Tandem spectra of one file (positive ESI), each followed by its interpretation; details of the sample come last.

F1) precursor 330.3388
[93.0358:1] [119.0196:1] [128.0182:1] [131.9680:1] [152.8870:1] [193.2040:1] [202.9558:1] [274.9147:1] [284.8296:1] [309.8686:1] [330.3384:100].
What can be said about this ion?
Best ion formula, uncertain: C20H44NO2+. This scan alone may not settle the call. RT = 0.9 min

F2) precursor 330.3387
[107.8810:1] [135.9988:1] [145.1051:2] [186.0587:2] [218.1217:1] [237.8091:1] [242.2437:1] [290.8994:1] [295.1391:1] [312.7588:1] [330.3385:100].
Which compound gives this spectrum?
Best ion formula, uncertain: C20H44NO2+. RT = 1.3 min

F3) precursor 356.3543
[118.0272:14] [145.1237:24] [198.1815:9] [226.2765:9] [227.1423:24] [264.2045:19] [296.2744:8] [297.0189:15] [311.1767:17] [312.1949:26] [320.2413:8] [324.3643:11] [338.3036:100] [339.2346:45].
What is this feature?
Ion formula C22H46NO2+; adduct and structure open. Much of the strong signal is not assigned to this ion. RT = 0.6 min

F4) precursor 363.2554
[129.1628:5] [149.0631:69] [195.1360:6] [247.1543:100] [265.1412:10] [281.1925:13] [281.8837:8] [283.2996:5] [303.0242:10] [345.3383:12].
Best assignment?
Best ion formula, uncertain: C22H35O4+. This scan alone may not settle the call. Much of the strong signal is not assigned to this ion. RT = 0.5 min

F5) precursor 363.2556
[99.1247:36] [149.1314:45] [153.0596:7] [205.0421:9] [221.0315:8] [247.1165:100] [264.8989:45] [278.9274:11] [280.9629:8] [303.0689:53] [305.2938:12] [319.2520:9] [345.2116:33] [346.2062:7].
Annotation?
Best ion formula, uncertain: C22H35O4+. This scan alone may not settle the call. Much of the strong signal is not assigned to this ion. RT = 1.2 min

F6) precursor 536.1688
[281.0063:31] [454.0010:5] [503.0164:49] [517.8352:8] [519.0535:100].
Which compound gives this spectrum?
Reads as siloxane background ion. This scan alone may not settle the call. Estimated probability 0.93. RT = 1.4 min

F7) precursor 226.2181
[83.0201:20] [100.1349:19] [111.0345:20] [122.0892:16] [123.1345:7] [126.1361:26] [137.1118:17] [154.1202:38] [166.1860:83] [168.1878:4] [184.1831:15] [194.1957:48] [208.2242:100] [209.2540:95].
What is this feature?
Best ion formula, uncertain: C14H28NO+. This scan alone may not settle the call. Much of the strong signal is not assigned to this ion. RT = 1.6 min

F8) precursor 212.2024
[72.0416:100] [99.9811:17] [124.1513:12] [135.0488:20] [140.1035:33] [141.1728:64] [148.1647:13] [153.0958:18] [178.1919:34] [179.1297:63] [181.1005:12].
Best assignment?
Best ion formula, uncertain: C13H26NO+. This scan alone may not settle the call. Much of the strong signal is not assigned to this ion. RT = 0.3 min

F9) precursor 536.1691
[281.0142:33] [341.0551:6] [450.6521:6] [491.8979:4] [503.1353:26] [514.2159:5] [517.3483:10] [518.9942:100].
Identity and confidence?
Reads as siloxane background ion. This scan alone may not settle the call. Estimated probability 0.91. RT = 0.5 min

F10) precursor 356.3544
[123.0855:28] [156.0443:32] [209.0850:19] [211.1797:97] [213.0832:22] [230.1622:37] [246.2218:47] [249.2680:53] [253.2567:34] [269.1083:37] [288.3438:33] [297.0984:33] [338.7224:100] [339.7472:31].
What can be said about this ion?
Best ion formula, uncertain: C22H46NO2+. Much of the strong signal is not assigned to this ion. RT = 1.3 min

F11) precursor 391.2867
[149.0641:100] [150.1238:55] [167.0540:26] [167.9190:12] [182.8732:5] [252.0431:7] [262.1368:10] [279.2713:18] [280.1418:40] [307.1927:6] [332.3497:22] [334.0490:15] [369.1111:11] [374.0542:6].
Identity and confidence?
Best ion formula, uncertain: C24H39O4+. This scan alone may not settle the call. Much of the strong signal is not assigned to this ion. RT = 0.9 min

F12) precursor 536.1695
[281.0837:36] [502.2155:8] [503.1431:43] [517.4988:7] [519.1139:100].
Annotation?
Reads as siloxane background ion. This scan alone may not settle the call. Estimated probability 0.90. RT = 0.2 min

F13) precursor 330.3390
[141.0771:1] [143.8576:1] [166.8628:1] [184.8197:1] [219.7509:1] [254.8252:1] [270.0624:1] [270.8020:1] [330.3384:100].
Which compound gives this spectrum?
Best ion formula, uncertain: C20H44NO2+. This scan alone may not settle the call. RT = 0.2 min

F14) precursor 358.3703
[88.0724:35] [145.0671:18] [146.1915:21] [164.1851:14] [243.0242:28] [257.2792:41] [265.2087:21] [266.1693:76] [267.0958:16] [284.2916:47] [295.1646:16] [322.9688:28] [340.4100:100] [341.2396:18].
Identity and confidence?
Best ion formula, uncertain: C22H48NO2+. This scan alone may not settle the call. Much of the strong signal is not assigned to this ion. RT = 1.5 min

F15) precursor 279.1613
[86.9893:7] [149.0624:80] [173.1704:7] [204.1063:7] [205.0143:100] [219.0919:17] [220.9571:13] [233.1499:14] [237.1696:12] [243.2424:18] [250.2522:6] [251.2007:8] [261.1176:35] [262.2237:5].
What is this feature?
Best ion formula, uncertain: C16H23O4+. This scan alone may not settle the call. Much of the strong signal is not assigned to this ion. RT = 1.2 min

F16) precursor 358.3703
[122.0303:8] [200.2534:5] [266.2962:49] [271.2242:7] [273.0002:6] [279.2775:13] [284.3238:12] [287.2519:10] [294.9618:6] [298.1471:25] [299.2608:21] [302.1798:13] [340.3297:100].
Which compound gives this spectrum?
Best ion formula, uncertain: C22H48NO2+. This scan alone may not settle the call. Much of the strong signal is not assigned to this ion. RT = 0.4 min

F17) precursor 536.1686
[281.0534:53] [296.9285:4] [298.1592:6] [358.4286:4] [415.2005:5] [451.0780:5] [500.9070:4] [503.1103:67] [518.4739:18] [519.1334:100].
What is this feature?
Reads as siloxane background ion. This scan alone may not settle the call. Estimated probability 0.93. RT = 0.9 min

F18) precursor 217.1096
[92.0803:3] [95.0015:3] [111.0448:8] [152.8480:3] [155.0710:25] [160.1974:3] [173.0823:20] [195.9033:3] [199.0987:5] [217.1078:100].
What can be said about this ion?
Mass differences fit H2O to 199.0987. Low-mass fragments fit 173.0823 C8H13O4+, 155.0710 C8H11O3+, 111.0448 C6H7O2+. Formula: undetermined. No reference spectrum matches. RT = 0.3 min

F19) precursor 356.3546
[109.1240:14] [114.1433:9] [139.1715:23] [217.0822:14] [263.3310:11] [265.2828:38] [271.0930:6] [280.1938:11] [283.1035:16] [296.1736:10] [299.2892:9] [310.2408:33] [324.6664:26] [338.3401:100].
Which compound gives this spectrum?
Best ion formula, uncertain: C22H46NO2+. This scan alone may not settle the call. Much of the strong signal is not assigned to this ion. RT = 0.9 min

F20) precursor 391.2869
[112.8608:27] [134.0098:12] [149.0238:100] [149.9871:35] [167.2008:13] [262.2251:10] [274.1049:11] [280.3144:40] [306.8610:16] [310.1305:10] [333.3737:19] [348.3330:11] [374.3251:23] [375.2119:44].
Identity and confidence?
Best ion formula, uncertain: C24H39O4+. This scan alone may not settle the call. Much of the strong signal is not assigned to this ion. RT = 0.3 min

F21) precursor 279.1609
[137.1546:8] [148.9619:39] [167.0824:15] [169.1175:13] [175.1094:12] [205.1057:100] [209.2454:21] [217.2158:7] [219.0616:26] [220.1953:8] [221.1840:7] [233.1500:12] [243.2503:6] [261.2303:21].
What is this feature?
Best ion formula, uncertain: C16H23O4+. This scan alone may not settle the call. Much of the strong signal is not assigned to this ion. RT = 1.6 min

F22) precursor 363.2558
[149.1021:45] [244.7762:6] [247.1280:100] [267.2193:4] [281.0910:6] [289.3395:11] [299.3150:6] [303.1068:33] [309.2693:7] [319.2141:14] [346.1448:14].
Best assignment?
Best ion formula, uncertain: C22H35O4+. This scan alone may not settle the call. Much of the strong signal is not assigned to this ion. RT = 0.2 min

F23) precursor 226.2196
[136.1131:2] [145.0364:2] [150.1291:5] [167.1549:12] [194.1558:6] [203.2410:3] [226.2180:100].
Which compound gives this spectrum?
Formula: undetermined. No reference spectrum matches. RT = 0.7 min

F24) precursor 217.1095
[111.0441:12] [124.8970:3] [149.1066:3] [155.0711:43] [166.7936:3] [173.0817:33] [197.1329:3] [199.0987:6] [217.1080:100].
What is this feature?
Mass differences fit H2O to 199.0987. Low-mass fragments fit 173.0817 C8H13O4+, 155.0711 C8H11O3+. Formula: undetermined. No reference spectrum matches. RT = 1.4 min

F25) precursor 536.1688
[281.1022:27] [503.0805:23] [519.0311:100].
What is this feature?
Reads as siloxane background ion. This scan alone may not settle the call. Estimated probability 0.93. RT = 1.8 min

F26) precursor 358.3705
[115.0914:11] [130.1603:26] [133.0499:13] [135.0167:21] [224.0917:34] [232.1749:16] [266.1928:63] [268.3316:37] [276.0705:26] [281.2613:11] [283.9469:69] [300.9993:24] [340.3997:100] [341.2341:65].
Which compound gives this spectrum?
Best ion formula, uncertain: C22H48NO2+. This scan alone may not settle the call. Much of the strong signal is not assigned to this ion. RT = 0.8 min

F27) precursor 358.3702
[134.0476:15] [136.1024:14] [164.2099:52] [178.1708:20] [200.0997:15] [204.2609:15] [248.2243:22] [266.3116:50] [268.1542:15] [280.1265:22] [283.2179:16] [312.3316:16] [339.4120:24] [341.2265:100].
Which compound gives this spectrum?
Best ion formula, uncertain: C22H48NO2+. This scan alone may not settle the call. Much of the strong signal is not assigned to this ion. RT = 1.2 min

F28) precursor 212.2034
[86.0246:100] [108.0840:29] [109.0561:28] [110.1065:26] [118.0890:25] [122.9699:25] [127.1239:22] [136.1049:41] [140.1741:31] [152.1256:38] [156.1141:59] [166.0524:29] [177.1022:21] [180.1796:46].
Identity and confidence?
Formula: undetermined. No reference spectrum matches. RT = 1.3 min

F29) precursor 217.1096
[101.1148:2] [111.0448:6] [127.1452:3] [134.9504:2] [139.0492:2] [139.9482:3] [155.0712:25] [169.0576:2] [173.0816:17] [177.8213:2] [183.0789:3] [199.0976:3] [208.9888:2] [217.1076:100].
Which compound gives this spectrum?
Low-mass fragments fit 173.0816 C8H13O4+, 155.0712 C8H11O3+, 111.0448 C6H7O2+. Formula: undetermined. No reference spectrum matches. RT = 0.8 min

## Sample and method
Species: Homo sapiens
Acquired on: LTQ Orbitrap Velos
Sample metadata: strain: HEK293T; time: 48 h; material: cells
Project: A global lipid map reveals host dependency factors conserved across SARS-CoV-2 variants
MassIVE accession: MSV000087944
